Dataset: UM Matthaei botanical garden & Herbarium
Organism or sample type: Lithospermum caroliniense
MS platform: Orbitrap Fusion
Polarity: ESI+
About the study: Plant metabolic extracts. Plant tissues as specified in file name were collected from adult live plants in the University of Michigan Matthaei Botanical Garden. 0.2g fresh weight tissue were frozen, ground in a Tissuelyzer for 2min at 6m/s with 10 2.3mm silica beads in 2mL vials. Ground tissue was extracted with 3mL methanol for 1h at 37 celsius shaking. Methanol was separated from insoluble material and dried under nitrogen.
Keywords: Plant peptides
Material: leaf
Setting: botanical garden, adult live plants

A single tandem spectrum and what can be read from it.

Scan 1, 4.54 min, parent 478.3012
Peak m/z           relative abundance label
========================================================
253.1796           100                C15H25O3+
235.1689           28                 C15H23O2+
121.1012           14                 C9H13+
139.1116           13                 C9H15O+
125.0961           9                  C8H13O+
271.1910           9                  C15H27O4+
175.1485           8                  C13H19+
217.1588           7                  C15H21O+
99.0809            7                  C6H11O+
81.0705            7                  C6H9+
167.1071           5                  C10H15O2+
153.0908           5                  C9H13O2+
165.1274           4                  C11H17O+
Result: Ion C23H44NO9+, likely [M+NH4]+ of C23H40O9; structure open. This scan alone may not settle the call. Confidence 0.79.
